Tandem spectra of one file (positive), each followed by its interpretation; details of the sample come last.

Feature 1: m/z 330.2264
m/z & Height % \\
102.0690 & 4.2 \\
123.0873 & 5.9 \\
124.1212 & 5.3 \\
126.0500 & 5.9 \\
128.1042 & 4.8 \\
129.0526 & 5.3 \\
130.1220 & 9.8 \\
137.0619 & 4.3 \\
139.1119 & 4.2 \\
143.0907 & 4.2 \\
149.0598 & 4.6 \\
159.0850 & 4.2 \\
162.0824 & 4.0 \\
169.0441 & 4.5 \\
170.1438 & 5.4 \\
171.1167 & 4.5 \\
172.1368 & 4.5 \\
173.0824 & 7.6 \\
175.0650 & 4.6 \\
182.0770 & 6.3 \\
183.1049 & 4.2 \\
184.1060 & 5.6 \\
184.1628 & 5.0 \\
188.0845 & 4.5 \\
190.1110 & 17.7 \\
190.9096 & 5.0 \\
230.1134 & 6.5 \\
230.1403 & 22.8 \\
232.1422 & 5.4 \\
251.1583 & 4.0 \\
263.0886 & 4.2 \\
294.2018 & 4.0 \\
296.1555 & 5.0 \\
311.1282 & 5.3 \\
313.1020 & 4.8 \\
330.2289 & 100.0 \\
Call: Ion formula probably C17H32NO5+. A better scan would help confirm this. RT 2.4 min.

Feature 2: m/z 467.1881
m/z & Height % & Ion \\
102.0607 & 19.2 &  \\
109.1030 & 18.0 & C8H13+ \\
115.0394 & 22.2 & C5H7O3+ \\
133.0509 & 27.0 & C5H9O4+ \\
135.1161 & 17.4 &  \\
136.1259 & 21.6 &  \\
153.0682 & 19.8 &  \\
153.1263 & 100.0 &  \\
157.1308 & 21.6 &  \\
187.1399 & 19.2 &  \\
195.0728 & 15.6 &  \\
212.0633 & 16.2 &  \\
224.1023 & 21.0 &  \\
225.1112 & 19.2 &  \\
239.0961 & 19.2 &  \\
247.9967 & 20.4 &  \\
255.1001 & 26.3 &  \\
257.0823 & 17.4 &  \\
260.1311 & 15.6 &  \\
267.1556 & 16.2 & C13H24NaO4+ \\
275.0762 & 15.6 &  \\
281.1322 & 24.0 &  \\
282.1966 & 18.6 &  \\
284.1537 & 21.0 &  \\
291.1179 & 18.0 & C14H20NaO5+ \\
317.0887 & 15.6 & C13H17O9+ \\
323.1469 & 22.8 &  \\
327.1138 & 16.2 &  \\
378.1570 & 17.4 &  \\
394.1462 & 19.2 &  \\
394.6643 & 18.0 &  \\
410.2607 & 17.4 &  \\
456.7967 & 19.2 &  \\
465.2318 & 23.4 &  \\
465.2423 & 16.8 &  \\
467.1878 & 48.5 & C21H32NaO10+ (precursor) \\
Call: [M+Na]+ of C21H32O10; a weak lead is dihydrophaseic acid 4-O-glucoside, CC(C=CC1(O)C2(C)COC1(C)CC(OC1OC(CO)C(O)C(O)C1O)C2)=CC(=O)O or something close to it. This ion alone may not settle the call. Confidence 0.50. RT 2.6 min.

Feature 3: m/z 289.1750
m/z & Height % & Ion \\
84.0397 & 6.3 &  \\
97.1023 & 6.1 & C7H13+ \\
101.0700 & 11.7 & C4H9N2O+ \\
116.0862 & 6.5 &  \\
125.0958 & 44.8 & C8H13O+ \\
125.1214 & 5.9 &  \\
129.0675 & 17.3 & C5H9N2O2+ \\
130.0479 & 43.7 &  \\
144.0090 & 6.8 &  \\
145.0624 & 6.1 & C5H9N2O3+ \\
147.0757 & 24.5 & C5H11N2O3+ \\
152.1409 & 7.7 &  \\
153.0511 & 5.9 & C3H9N2O5+ \\
158.9936 & 5.4 &  \\
169.0697 & 5.9 &  \\
174.0806 & 5.4 &  \\
183.0668 & 6.1 &  \\
186.1242 & 8.6 &  \\
187.0573 & 5.9 &  \\
208.1411 & 7.2 &  \\
225.1589 & 7.7 & C12H21N2O2+ loss of CH2O2 + H2O \\
226.8354 & 5.6 &  \\
237.1528 & 10.4 &  \\
241.1514 & 6.5 &  \\
246.1825 & 9.0 &  \\
247.1632 & 5.6 & C11H23N2O4+ loss of C2H2O \\
253.1564 & 12.4 & C13H21N2O3+ loss of 2 H2O \\
254.0928 & 6.3 &  \\
254.1322 & 12.4 &  \\
257.1877 & 7.2 &  \\
268.1903 & 7.9 &  \\
271.1660 & 100.0 & C13H23N2O4+ loss of H2O \\
272.1696 & 15.1 &  \\
273.1803 & 6.8 &  \\
287.1999 & 6.1 &  \\
289.1750 & 26.8 & C13H25N2O5+ (precursor) \\
Call: Ion formula probably C13H25N2O5+. Likely class: Carboxylic acids and derivatives. Confidence 0.58. RT 2.5 min.
Structure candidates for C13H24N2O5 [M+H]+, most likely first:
CCCCC(C)(O)CC(=O)NC(CCC(N)=O)C(=O)O: 0.13
5-amino-2-(3-hydroxyoctanoylamino)-5-oxopentanoic acid, CCCCCC(O)CC(=O)NC(CCC(N)=O)C(=O)O (in silico): 0.05
something else: 0.82

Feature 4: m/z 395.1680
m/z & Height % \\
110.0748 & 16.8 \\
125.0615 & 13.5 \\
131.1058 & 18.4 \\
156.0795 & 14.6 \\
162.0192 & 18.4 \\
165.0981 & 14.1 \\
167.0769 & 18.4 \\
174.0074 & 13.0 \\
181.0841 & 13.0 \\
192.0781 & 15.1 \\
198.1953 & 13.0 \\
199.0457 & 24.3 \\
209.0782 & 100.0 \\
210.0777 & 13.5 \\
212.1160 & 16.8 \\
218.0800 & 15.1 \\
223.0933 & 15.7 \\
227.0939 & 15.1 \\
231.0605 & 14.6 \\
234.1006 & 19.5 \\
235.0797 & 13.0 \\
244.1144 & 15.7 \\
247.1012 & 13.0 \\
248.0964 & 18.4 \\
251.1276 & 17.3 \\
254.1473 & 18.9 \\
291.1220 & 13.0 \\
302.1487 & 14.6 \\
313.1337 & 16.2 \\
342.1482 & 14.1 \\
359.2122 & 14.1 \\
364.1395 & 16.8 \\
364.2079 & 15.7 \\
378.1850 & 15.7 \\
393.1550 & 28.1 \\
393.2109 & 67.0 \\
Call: Losses from the precursor: C2H8NO4P to 254.1473. Fragments with one fitting formula: 125.0615 C7H9O2+. RT 2.4 min.

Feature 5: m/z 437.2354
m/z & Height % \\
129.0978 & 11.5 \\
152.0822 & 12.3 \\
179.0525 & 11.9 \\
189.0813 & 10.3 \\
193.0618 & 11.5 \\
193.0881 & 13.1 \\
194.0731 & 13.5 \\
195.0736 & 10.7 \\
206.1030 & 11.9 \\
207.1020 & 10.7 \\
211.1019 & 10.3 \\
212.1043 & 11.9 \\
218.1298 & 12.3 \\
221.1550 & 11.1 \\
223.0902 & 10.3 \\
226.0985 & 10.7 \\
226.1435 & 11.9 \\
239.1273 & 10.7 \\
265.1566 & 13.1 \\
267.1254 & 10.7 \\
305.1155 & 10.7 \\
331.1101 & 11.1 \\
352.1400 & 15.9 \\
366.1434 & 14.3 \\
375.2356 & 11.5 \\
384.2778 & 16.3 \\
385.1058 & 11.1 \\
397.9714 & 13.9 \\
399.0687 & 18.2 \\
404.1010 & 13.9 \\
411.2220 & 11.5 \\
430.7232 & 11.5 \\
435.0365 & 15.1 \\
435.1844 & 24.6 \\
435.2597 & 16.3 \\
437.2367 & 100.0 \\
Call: Ion formula probably C18H38NaO10+. This ion alone may not settle the call. RT 2.6 min.

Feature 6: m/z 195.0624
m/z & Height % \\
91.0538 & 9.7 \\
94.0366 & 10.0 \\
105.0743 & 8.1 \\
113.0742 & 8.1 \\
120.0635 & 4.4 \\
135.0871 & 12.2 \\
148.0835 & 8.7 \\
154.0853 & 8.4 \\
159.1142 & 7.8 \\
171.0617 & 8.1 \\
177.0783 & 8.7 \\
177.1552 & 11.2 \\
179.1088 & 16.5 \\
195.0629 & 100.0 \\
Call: Ion formula C8H12NaO4+; adduct and structure open. This ion alone may not settle the call. RT 2.5 min.

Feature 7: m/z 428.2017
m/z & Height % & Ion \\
125.0012 & 27.6 & C2H6O4P+ \\
165.1285 & 14.1 & C11H17O+ \\
167.0766 & 17.7 &  \\
168.1078 & 13.5 &  \\
175.1200 & 16.7 &  \\
184.0742 & 100.0 &  \\
185.0763 & 25.0 &  \\
187.1037 & 18.2 &  \\
191.0771 & 15.6 &  \\
193.0905 & 18.8 &  \\
197.0806 & 16.7 & C10H13O4+ \\
199.1409 & 17.2 &  \\
203.1061 & 14.6 & C13H15O2+ \\
215.1352 & 20.3 &  \\
216.1400 & 24.0 & C14H18NO+ \\
219.0305 & 18.2 & C11H7O5+ \\
221.1547 & 15.1 & C14H21O2+ \\
238.0535 & 14.6 &  \\
239.1301 & 14.1 &  \\
265.1438 & 47.9 & C15H21O4+ \\
266.1454 & 14.1 &  \\
281.0037 & 12.5 &  \\
284.1941 & 13.5 &  \\
289.1946 & 16.7 & C15H30O3P+ \\
323.1783 & 14.6 &  \\
339.1263 & 17.2 &  \\
339.1520 & 16.1 &  \\
341.3008 & 17.7 &  \\
343.1465 & 22.9 &  \\
357.2102 & 23.4 &  \\
367.2693 & 13.0 &  \\
378.1455 & 14.6 &  \\
391.0410 & 12.5 &  \\
408.2324 & 16.7 &  \\
417.1427 & 12.5 &  \\
428.2079 & 42.2 & C17H35NO9P+ (precursor) \\
Call: Tentatively the lipid LPC 9:1;O2 (C17H34NO9P, [M+H]+). A better scan would help confirm this. Confidence 0.65. RT 2.5 min.

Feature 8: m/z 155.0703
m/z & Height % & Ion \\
84.9771 & 9.0 &  \\
85.0653 & 31.7 & C5H9O+ loss of C3H2O2 \\
85.0854 & 13.8 &  \\
86.0747 & 17.5 &  \\
95.0474 & 29.1 & C6H7O+ loss of C2H4O2 \\
102.9701 & 15.3 &  \\
109.0610 & 18.5 &  \\
109.0645 & 27.0 & C7H9O+ loss of CH2O2 \\
113.0658 & 14.8 &  \\
127.0755 & 100.0 & C7H11O2+ loss of CO \\
133.0372 & 5.8 &  \\
137.0594 & 11.6 & C8H9O2+ loss of H2O \\
155.0702 & 53.4 & C8H11O3+ (precursor) \\
Call: Likely formula C8H10O3 ([M+H]+, ion C8H11O3+). Confidence 0.89. RT 2.5 min.
Structure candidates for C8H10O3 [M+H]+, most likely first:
5-methyl-3-(2-oxopropylidene)oxolan-2-one, CC(=O)C=C1CC(C)OC1=O: 0.05
3-but-2-en-2-yloxolane-2,5-dione, CC=C(C)C1CC(=O)OC1=O: 0.04
3-but-1-en-2-yloxolane-2,5-dione, C=C(CC)C1CC(=O)OC1=O: 0.04
something else: 0.87

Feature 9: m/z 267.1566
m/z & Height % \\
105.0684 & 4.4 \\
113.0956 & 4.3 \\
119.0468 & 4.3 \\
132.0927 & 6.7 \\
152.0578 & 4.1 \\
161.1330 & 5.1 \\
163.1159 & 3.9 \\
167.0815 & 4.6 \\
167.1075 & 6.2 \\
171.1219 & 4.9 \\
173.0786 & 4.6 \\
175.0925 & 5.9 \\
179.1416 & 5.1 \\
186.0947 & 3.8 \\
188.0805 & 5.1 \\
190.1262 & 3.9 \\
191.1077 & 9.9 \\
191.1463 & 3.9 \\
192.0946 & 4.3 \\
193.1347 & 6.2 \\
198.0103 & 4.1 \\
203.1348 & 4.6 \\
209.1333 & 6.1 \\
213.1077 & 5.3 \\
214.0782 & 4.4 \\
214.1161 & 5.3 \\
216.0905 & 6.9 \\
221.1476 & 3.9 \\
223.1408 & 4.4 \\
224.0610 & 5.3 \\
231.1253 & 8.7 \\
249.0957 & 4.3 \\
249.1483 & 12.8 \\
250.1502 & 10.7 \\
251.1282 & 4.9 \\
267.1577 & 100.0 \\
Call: Ion formula C15H23O4+; adduct and structure open. A better scan would help confirm this. RT 2.6 min.

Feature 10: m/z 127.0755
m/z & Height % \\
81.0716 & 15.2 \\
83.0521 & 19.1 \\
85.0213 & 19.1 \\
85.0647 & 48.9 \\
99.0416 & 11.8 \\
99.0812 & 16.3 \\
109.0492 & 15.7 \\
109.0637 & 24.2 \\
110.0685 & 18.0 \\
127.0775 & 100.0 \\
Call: Losses from the precursor: CO to 99.0812, C2H2O to 85.0647. Fragments with one fitting formula: 81.0716 C6H9+. RT 2.6 min.

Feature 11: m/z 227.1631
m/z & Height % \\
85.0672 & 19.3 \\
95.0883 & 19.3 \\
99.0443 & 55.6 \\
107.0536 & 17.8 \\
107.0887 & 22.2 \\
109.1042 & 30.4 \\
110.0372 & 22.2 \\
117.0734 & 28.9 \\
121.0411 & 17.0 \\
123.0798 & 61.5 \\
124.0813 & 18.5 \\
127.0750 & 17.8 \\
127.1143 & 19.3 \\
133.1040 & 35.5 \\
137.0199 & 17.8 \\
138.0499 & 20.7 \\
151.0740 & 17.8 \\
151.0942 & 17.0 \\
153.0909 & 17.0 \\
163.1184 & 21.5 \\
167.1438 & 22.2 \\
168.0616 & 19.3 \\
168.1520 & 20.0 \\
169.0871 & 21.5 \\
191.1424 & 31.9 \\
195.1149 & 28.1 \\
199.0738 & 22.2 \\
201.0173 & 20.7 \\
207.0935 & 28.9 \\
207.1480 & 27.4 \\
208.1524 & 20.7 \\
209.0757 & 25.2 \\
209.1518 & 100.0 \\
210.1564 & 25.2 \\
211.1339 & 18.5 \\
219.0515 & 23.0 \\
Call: Ion formula probably C13H23O3+. Much of the strong signal is not assigned to this ion. RT 2.6 min.

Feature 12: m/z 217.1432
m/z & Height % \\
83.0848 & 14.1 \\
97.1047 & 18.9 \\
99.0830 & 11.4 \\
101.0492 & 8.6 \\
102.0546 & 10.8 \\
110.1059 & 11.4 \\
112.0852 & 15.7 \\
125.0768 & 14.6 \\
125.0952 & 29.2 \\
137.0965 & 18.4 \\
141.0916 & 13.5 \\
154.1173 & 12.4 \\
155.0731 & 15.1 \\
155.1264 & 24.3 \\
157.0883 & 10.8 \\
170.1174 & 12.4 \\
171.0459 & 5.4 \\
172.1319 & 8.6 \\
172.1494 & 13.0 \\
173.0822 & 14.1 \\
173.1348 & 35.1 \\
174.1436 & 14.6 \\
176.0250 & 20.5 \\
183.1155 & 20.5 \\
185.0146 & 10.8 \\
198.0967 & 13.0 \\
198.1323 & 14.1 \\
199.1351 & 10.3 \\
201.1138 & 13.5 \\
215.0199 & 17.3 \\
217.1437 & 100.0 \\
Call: Fragments with one fitting formula: 83.0848 C6H11+. RT 2.6 min.

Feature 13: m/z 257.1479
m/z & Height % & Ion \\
83.0860 & 11.6 & C6H11+ \\
98.0669 & 12.7 &  \\
99.0451 & 8.2 & C5H7O2+ \\
101.0756 & 11.6 &  \\
102.0549 & 9.3 & C4H8NO2+ \\
109.0646 & 26.1 & C7H9O+ \\
111.0804 & 100.0 & C7H11O+ \\
112.0826 & 12.3 &  \\
112.1024 & 9.0 &  \\
123.1198 & 13.1 &  \\
125.0971 & 9.3 & C8H13O+ \\
128.1064 & 10.1 & C7H14NO+ \\
129.0515 & 14.6 &  \\
129.0675 & 16.4 & C5H9N2O2+ \\
130.0507 & 42.2 & C5H8NO3+ \\
130.0787 & 20.9 &  \\
131.0534 & 8.2 &  \\
147.0744 & 30.6 &  \\
147.1023 & 10.1 & C7H15O3+ \\
162.0240 & 10.1 &  \\
163.1147 & 14.9 &  \\
170.0580 & 11.2 &  \\
173.0530 & 14.6 &  \\
179.0291 & 8.6 &  \\
179.0504 & 8.6 &  \\
181.1323 & 11.2 & C10H17N2O+ loss of C2H4O3 \\
187.0822 & 9.7 &  \\
200.1232 & 9.7 &  \\
212.1362 & 11.2 &  \\
213.1294 & 11.6 &  \\
216.1550 & 9.7 &  \\
238.1123 & 10.8 &  \\
238.1399 & 9.3 &  \\
239.0997 & 9.0 &  \\
239.1378 & 18.3 & C12H19N2O3+ loss of H2O \\
240.1242 & 39.2 & C12H18NO4+ loss of NH3 \\
Call: Likely formula C12H20N2O4 ([M+H]+, ion C12H21N2O4+). Likely class: Carboxylic acids and derivatives. Confidence 0.77. RT 2.6 min.
Structure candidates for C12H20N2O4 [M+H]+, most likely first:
N(2)-[(2E)-3-methylhex-2-enoyl]-glutamine, CCCC(C)=CC(=O)NC(CCC(N)=O)C(=O)O: 0.07
5-amino-2-(hept-2-enoylamino)-5-oxopentanoic acid, CCCCC=CC(=O)NC(CCC(N)=O)C(=O)O (in silico): 0.03
something else: 0.90

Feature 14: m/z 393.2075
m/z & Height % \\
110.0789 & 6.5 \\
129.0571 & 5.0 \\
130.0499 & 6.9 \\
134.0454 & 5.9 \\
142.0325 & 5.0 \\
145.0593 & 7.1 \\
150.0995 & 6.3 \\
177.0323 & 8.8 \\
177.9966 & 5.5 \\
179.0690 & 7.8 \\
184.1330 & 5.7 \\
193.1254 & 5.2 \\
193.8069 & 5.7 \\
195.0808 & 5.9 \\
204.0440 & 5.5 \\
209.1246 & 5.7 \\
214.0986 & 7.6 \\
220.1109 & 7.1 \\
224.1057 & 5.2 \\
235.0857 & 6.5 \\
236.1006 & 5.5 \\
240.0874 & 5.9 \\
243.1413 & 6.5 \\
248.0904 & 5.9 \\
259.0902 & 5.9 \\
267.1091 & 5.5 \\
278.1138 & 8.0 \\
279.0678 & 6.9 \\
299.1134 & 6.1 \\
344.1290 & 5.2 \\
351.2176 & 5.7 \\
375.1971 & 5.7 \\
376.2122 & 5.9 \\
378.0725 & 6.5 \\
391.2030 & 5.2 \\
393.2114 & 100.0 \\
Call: Ion formula probably C16H34NaO9+. This ion alone may not settle the call. RT 2.5 min.

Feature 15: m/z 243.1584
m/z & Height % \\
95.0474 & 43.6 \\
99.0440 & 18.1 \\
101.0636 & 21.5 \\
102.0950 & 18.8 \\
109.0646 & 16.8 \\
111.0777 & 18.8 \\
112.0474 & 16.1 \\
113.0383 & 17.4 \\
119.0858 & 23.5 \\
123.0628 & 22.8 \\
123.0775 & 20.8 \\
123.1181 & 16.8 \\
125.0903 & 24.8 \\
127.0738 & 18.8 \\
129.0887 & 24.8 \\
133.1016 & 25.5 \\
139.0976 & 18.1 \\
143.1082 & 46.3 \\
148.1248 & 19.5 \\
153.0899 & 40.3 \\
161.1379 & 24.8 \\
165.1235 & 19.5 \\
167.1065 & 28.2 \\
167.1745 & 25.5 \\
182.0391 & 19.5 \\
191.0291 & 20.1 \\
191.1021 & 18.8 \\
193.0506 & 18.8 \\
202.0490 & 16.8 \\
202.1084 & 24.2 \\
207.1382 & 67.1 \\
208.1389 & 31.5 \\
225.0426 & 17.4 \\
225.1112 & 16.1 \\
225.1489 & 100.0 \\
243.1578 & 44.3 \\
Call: Ion formula probably C13H23O4+. RT 2.5 min.

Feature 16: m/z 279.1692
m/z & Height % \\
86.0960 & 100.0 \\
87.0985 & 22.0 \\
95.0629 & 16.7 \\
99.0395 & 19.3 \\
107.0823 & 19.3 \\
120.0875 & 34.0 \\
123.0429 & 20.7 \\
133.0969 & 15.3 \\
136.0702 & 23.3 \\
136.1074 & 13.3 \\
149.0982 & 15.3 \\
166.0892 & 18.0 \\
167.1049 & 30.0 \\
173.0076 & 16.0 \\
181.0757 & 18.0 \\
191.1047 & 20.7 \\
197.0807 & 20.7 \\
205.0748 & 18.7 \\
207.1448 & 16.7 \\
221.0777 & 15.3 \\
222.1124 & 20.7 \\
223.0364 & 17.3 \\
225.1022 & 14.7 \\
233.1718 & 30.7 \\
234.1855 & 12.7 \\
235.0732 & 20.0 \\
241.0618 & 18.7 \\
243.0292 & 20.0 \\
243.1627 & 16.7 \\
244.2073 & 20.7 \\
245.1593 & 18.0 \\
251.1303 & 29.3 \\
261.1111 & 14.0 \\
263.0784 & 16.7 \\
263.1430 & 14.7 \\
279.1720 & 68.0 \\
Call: Ion formula probably C15H23N2O3+. A better scan would help confirm this. Much of the strong signal is not assigned to this ion. RT 2.5 min.

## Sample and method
Species: Homo sapiens
Mass spectrometer: maXis
Method: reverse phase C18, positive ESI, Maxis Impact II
Time: Week 9
Material: skin swab, armpit
Clinical group: healthy
Title: Lululemon clothes study
Tags: clothes, beauty
